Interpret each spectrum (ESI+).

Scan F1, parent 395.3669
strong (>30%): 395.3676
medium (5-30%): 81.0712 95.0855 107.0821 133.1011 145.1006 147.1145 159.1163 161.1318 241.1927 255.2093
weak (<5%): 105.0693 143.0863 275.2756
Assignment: Best ion formula, uncertain: C29H47+. Likely class: Steroids and steroid derivatives. RT = 5.4 min.
Chance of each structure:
- Ikshusterol, CCC(CCC(C)C1CCC2C3C(O)C=C4CC(O)CCC4(C)C3CCC12C)C(C)C as [M+H-2H2O]+, p=19%
- Stigmast-4-ene-3,6-diol, CCC(CCC(C)C1CCC2C3CC(O)C4=CC(O)CCC4(C)C3CCC12C)C(C)C as [M+H-2H2O]+, p=4%
- CCC(CCC(C)C1CCC2C3C=CC4=CC=CCC4(C)C3CCC12C)C(C)C as [M+H]+, p=4%
- not listed, p=73%

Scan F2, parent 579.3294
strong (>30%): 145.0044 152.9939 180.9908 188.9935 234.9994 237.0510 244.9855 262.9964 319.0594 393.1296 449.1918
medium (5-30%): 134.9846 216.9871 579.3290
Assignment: Best ion formula, uncertain: C28H52O10P+. RT = 5.6 min

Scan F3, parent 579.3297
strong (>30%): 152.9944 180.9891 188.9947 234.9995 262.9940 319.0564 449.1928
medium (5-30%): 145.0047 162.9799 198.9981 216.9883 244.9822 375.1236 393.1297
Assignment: Fragments: 449.1928 C20H34O9P+, 262.9940 C8H8O8P+, 234.9995 C7H8O7P+, 188.9947 C6H6O5P+, 180.9891 C4H6O6P+, 152.9944 C3H6O5P+. Best ion formula, uncertain: C28H52O10P+. RT = 5.6 min

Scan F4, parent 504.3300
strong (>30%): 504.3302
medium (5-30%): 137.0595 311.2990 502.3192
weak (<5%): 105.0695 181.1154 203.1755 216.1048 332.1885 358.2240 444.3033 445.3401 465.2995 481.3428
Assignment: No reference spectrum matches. No formula scored well. RT = 5.9 min

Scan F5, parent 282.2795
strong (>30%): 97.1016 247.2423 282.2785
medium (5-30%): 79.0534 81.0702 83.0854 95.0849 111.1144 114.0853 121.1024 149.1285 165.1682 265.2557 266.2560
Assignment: Assigned ions: 247.2423 C18H31+, 97.1016 C7H13+, 83.0854 C6H11+, 81.0702 C6H9+. Likely the lipid FA 18:1 amide (C18H35NO, [M+H]+). RT = 5.9 min

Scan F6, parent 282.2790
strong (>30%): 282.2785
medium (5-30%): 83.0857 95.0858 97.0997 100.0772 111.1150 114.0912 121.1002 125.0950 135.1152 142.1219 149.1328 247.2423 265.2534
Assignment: Assigned ions: 265.2534 C18H33O+, 247.2423 C18H31+, 142.1219 C8H16NO+, 83.0857 C6H11+. Likely formula C18H35NO ([M+H]+, ion C18H36NO+). RT = 5.9 min

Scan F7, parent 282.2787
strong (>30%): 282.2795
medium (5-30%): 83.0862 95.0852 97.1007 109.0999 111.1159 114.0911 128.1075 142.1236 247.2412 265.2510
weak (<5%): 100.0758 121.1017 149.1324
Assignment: Main product ions: 265.2510 C18H33O+, 247.2412 C18H31+, 83.0862 C6H11+. A weak lead: FA 18:1 amide, C18H35NO, [M+H]+. RT = 5.9 min

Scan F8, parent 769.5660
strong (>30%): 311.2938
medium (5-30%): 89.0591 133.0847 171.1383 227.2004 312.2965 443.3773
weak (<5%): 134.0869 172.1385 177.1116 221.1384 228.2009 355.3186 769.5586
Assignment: Fragments: 311.2938 C20H39O2+, 227.2004 C14H27O2+. Likely formula C40H80O13 ([M+H]+, ion C40H81O13+). RT = 6.1 min.
Chance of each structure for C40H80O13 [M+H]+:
- CCCCCCCCCCCCCCCCCC(=O)OCCOCCOCCOCCOCCOCCOCCOCCOCCOCCOCCO, p=49%
- not listed, p=51%

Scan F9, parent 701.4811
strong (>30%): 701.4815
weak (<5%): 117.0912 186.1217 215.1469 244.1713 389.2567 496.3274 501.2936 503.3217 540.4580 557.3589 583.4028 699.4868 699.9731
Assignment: Best ion formula, uncertain: C36H70NaO11+. Another ion of the same compound would help confirm this. RT = 6.3 min

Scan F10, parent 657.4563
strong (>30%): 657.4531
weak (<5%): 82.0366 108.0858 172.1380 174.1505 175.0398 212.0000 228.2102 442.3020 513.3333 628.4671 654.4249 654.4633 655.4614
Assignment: Best ion formula, uncertain: C34H66NaO10+. A better scan would help confirm this. RT = 6.5 min

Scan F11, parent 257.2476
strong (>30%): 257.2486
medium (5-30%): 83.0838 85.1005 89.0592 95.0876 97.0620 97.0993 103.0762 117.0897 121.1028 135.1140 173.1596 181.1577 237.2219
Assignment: Likely formula C16H32O2 ([M+H]+, ion C16H33O2+). RT = 6.5 min

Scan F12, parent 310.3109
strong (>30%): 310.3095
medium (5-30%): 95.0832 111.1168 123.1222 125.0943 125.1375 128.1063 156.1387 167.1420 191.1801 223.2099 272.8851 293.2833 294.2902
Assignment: Main product ions: 293.2833 C20H37O+, 156.1387 C9H18NO+, 128.1063 C7H14NO+, 111.1168 C8H15+. Best ion formula, uncertain: C20H40NO+. RT = 6.6 min

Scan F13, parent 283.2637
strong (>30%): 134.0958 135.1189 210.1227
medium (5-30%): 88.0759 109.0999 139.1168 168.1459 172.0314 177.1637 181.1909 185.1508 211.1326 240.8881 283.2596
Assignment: The ion is C18H35O2+. A better scan would help confirm this. RT = 6.7 min

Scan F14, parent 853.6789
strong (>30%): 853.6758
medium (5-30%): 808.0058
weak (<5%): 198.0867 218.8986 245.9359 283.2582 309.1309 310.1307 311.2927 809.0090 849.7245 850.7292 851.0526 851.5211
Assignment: Best ion formula, uncertain: C48H94NaO10+. RT = 6.7 min

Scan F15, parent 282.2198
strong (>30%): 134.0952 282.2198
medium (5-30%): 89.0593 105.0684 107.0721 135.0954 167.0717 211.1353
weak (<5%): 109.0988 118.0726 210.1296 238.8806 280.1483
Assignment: Best ion formula, uncertain: C20H28N+. A better scan would help confirm this. RT = 6.7 min.
Chance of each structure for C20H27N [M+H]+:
- N-phenyl-4-(2,4,4-trimethylpentan-2-yl)aniline, CC(C)(C)CC(C)(C)c1ccc(Nc2ccccc2)cc1, p=25%
- DBDPA, CC(C)(C)c1ccc(Nc2ccc(C(C)(C)C)cc2)cc1, p=5%
- 4-(2-methylheptan-2-yl)-N-phenylaniline, CCCCCC(C)(C)c1ccc(Nc2ccccc2)cc1, p=3%
- not listed, p=67%

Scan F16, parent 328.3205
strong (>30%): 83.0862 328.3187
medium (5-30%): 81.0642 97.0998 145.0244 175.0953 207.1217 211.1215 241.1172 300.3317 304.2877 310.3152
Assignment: The ion is C20H42NO2+. RT = 6.7 min

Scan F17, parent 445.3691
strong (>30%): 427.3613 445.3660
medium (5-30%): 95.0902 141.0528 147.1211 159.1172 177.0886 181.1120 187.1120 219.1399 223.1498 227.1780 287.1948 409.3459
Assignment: Best ion formula, uncertain: C29H49O3+. A better scan would help confirm this. RT = 6.7 min

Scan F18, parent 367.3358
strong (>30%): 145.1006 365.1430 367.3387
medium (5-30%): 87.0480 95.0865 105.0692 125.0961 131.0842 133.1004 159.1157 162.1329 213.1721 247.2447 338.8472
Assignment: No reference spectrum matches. No formula scored well. RT = 6.8 min

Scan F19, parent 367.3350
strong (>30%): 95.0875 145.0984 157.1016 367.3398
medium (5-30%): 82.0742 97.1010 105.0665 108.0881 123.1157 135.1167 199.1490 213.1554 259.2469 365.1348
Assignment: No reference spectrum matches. No formula scored well. RT = 6.8 min

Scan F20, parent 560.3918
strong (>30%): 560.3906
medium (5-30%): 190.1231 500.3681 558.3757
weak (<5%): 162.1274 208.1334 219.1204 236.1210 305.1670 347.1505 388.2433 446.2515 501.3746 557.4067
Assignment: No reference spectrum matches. No formula scored well. Neutral losses: C2H4O2 to 500.3681. RT = 6.8 min

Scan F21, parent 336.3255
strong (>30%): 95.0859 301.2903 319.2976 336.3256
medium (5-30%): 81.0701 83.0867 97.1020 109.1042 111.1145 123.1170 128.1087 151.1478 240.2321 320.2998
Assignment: A weak lead: FA 22:2 amide, C22H41NO, [M+H]+. RT = 6.8 min

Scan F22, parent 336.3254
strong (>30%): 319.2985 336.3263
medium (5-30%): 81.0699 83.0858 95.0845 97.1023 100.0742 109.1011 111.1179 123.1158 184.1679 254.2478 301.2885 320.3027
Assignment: A weak lead: FA 22:2 amide, C22H41NO, [M+H]+. RT = 6.9 min

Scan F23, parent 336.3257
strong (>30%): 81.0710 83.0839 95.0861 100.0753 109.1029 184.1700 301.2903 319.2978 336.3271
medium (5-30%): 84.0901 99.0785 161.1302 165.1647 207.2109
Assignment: Fragments: 319.2978 C22H39O+, 100.0753 C5H10NO+, 95.0861 C7H11+. A weak lead: FA 22:2 amide, C22H41NO, [M+H]+. RT = 6.9 min

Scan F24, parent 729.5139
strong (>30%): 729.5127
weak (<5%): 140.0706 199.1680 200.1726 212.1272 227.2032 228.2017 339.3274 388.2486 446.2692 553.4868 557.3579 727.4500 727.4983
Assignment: Best ion formula, uncertain: C38H74NaO11+. Another ion of the same compound would help confirm this. RT = 6.9 min

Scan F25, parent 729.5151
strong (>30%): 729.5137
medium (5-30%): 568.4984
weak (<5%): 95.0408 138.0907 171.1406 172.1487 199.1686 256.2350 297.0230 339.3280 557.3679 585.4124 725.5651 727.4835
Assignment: Best ion formula, uncertain: C38H74NaO11+. Another ion of the same compound would help confirm this. RT = 6.9 min

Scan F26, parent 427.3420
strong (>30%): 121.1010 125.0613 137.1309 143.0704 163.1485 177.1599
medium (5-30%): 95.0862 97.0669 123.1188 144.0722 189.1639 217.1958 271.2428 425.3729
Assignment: Peaks explained: 163.1485 C12H19+, 143.0704 C7H11O3+, 121.1010 C9H13+. Best ion formula, uncertain: C25H47O5+. Some main peaks are unassigned, so the spectrum may be mixed. RT = 7.0 min

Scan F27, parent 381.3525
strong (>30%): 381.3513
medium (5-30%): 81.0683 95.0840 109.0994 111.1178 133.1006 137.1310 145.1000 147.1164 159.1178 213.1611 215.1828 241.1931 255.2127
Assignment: Best ion formula, uncertain: C28H45+. A better scan would help confirm this. RT = 7.1 min

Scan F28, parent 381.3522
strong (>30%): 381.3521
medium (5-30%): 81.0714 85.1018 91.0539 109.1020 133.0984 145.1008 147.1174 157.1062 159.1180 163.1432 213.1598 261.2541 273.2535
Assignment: Best ion formula, uncertain: C28H45+. A better scan would help confirm this. RT = 7.1 min

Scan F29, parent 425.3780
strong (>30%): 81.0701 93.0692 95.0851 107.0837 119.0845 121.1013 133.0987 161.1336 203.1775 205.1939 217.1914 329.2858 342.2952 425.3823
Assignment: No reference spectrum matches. No formula scored well. RT = 7.1 min

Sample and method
Source: Homo sapiens
MS platform: maXis
Study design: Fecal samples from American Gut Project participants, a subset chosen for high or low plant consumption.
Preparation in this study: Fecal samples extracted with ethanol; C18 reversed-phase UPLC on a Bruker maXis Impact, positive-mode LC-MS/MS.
Material: feces
Extract: ethanol
Method: C18 RP-UPLC, Bruker maXis Impact, positive mode
Study: AGP high/low plant consumption subset
